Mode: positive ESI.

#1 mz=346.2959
67.0547 39 C5H7+
71.0860 38 C5H11+
81.0702 69 C6H9+
85.1014 31 C6H13+
95.0857 68 C7H11+
99.0806 29 C6H11O+
109.1014 34 C8H13+
113.0963 33 C7H13O+
133.1015 21 C10H13+
147.1171 22 C11H15+
243.2113 22 C18H27+
261.2217 25 C18H29O+ (CH11NO3 lost)
279.2324 100 C18H31O2+ (CH9NO2 lost)
293.2480 22 C19H33O2+ (2 H2O + NH3 lost)
Annotation: Tentatively the lipid FA 19:1;O2 (C19H36O4, [M+NH4]+). (p = 0.68). tR 5.4 min.

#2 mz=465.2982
75.0267 10
81.0702 14 C6H9+
95.0856 10 C7H11+
109.1016 9 C8H13+
121.1013 8
123.0417 41 C5H8NaO2+
148.9936 10
149.0963 10 C10H13O+
151.0756 9 C9H11O2+
155.0105 11
189.1278 10 C13H17O+
313.2737 23 C19H37O3+
315.2308 12 C19H32NaO2+
465.2980 100 precursor
Annotation: Likely formula C28H42O4 ([M+Na]+, ion C28H42NaO4+). This scan alone may not settle the call. (p = 0.88). tR 5.4 min.

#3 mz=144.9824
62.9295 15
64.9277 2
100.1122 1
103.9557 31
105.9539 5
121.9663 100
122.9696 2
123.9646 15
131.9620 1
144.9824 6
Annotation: Likely inorganic or metal-containing ion. (p = 0.80). tR 5.4 min.

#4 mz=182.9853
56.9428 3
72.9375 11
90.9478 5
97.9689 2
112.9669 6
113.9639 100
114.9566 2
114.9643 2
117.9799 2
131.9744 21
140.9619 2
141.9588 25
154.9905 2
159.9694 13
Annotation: Likely inorganic or metal-containing ion. (p = 0.80). tR 5.5 min.

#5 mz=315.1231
95.0857 1
105.0337 14 C7H5O+ benzoyl
149.0600 100 C9H9O2+ (piece *CCOC(=O)c1ccccc1)
150.0633 9
Annotation: [M+H]+ of C18H18O5, probably Diethylene glycol dibenzoate, O=C(OCCOCCOC(=O)c1ccccc1)c1ccccc1. (p = 0.84). tR 5.5 min.
Candidates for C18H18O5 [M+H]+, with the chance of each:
- Diethylene glycol dibenzoate, O=C(OCCOCCOC(=O)c1ccccc1)c1ccccc1: 0.84
- other: 0.16

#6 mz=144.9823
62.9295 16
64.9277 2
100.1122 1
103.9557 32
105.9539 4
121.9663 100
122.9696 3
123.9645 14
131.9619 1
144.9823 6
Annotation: Likely inorganic or metal-containing ion. (p = 0.80). tR 5.6 min.

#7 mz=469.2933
57.0341 10 C3H5O+
57.0705 15 C4H9+
62.0606 30
69.0704 6 C5H9+
71.0860 10 C5H11+
75.0444 19 C3H7O2+
83.0857 8 C6H11+
85.1015 6 C6H13+
95.0856 9 C7H11+
97.1014 7 C7H13+
98.9843 49 H4O4P+
155.0107 100 C3H8O5P+
173.0212 15 C3H10O6P+
229.0476 15 C6H14O7P+
Annotation: Tentatively the lipid LPG O-16:1 (C22H45O8P, [M+H]+). (p = 0.56). tR 5.7 min.

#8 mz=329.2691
67.0547 37 C5H7+
69.0703 47 C5H9+
81.0702 87 C6H9+
83.0858 35 C6H11+
95.0857 72 C7H11+
97.1013 39 C7H13+
109.1013 43 C8H13+
121.1014 74
137.1327 35 C10H17+
139.1120 70 C9H15O+
147.1171 35 C11H15+
201.1487 100 C11H21O3+
217.1437 38 C11H21O4+
279.2324 72 C18H31O2+ (CH6O2 lost)
Annotation: Likely formula C19H36O4 ([M+H]+, ion C19H37O4+). (p = 0.85). tR 5.7 min.

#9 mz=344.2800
81.0702 54 C6H9+
85.1014 48 C6H13+
93.0700 43 C7H9+
95.0857 78 C7H11+
105.0337 63 C7H5O+
107.0857 45 C8H11+
119.0857 43 C9H11+
121.1014 70
139.1120 47 C9H15O+
163.0756 72 C10H11O2+
164.0790 52
277.2167 100 C18H29O2+ (CH9NO2 lost)
294.2149 56
295.2285 63
Annotation: Likely formula C19H34O4 ([M+NH4]+, ion C19H38NO4+). (p = 0.89). tR 5.8 min.

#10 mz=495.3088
57.0341 9 C3H5O+
75.0444 11 C3H7O2+
81.0702 10 C6H9+
83.0858 7 C6H11+
95.0857 11 C7H11+
97.1013 7 C7H13+
98.9843 49 H4O4P+
104.1071 13
109.1014 7 C8H13+
155.0107 100 C3H8O5P+
165.0913 11 C10H13O2+
173.0212 20 C3H10O6P+
184.0736 14 C9H12O4+•
229.0476 15 C6H14O7P+
Annotation: Likely formula C24H47O8P ([M+H]+, ion C24H48O8P+). Likely class: Glycerophospholipids. (p = 0.97). tR 5.9 min.

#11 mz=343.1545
62.0606 3
81.0701 4 C6H9+
83.0857 3
91.0544 3
95.0858 3
105.0337 66 C7H5O+
106.0370 5
109.1013 4 C8H13+
119.0858 2
125.0964 3
133.1014 4 C10H13+
151.1121 4
163.0756 100 C10H11O2+
164.0790 10
Annotation: Tentatively Di(propylene glycol) dibenzoate, CC(COCC(C)OC(=O)c1ccccc1)OC(=O)c1ccccc1 (C20H22O5, [M+H]+). Likely class: Benzene and substituted derivatives. (p = 0.59). tR 5.9 min.
Candidates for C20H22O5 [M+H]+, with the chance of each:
- Di(propylene glycol) dibenzoate, CC(COCC(C)OC(=O)c1ccccc1)OC(=O)c1ccccc1: 0.59
- 2-(2-benzoyloxypropoxy)propyl benzoate, CC(COC(=O)c1ccccc1)OCC(C)OC(=O)c1ccccc1: 0.11
- 3-(3-benzoyloxypropoxy)propyl benzoate, O=C(OCCCOCCCOC(=O)c1ccccc1)c1ccccc1: 0.10
- 2-(1-benzoyloxypropan-2-yloxy)propyl benzoate, CC(COC(=O)c1ccccc1)OC(C)COC(=O)c1ccccc1: 0.09
- other: 0.11

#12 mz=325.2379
55.0184 47 C3H3O+
55.0548 56 C4H7+
62.0606 92
67.0547 59 C5H7+
81.0702 66 C6H9+
83.0858 39 C6H11+
93.0700 37 C7H9+
95.0857 54 C7H11+
107.0857 41 C8H11+
109.1013 46 C8H13+
125.0963 100 C8H13O+
133.1014 61 C10H13+
151.1120 67 C10H15O+
275.2010 61 C18H27O2+ (CH6O2 lost)
Annotation: Likely formula C19H32O4 ([M+H]+, ion C19H33O4+). (p = 0.82). tR 5.9 min.

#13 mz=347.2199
57.0704 3 C4H9+
69.0703 1 C5H9+
71.0859 3 C5H11+
81.0702 2 C6H9+
83.0857 1 C6H11+
89.0600 3
95.0856 2 C7H11+
109.1014 2 C8H13+
119.0855 1 C9H11+
121.1014 1
149.0236 11
209.1153 1 C10H18NaO3+
219.0655 2
347.2198 100 precursor
Annotation: Likely formula C19H32O4 ([M+Na]+, ion C19H32NaO4+). This scan alone may not settle the call. (p = 0.73). tR 6.0 min.

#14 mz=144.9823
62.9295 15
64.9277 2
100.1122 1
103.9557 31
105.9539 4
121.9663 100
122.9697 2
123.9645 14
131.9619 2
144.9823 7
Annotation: Likely inorganic or metal-containing ion. (p = 0.80). tR 6.0 min.

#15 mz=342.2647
81.0701 8 C6H9+
95.0856 6 C7H11+
105.0337 58 C7H5O+
109.1014 6 C8H13+
121.1014 8
125.0963 9 C8H13O+
133.1014 6 C10H13+
135.1170 11 C10H15+
151.1120 6 C10H15O+
153.1276 7 C10H17O+
163.0756 100 C10H11O2+
164.0790 6
231.1595 5 C12H23O4+
277.2166 14 C18H29O2+ (CH7NO2 lost)
Annotation: Likely formula C19H32O4 ([M+NH4]+, ion C19H36NO4+). (p = 0.84). tR 6.1 min.

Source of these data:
Source: Mus musculus
Acquired on: Q Exactive
Sample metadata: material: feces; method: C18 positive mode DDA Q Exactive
Data set: Maternal Infant Mouse Antibiotics
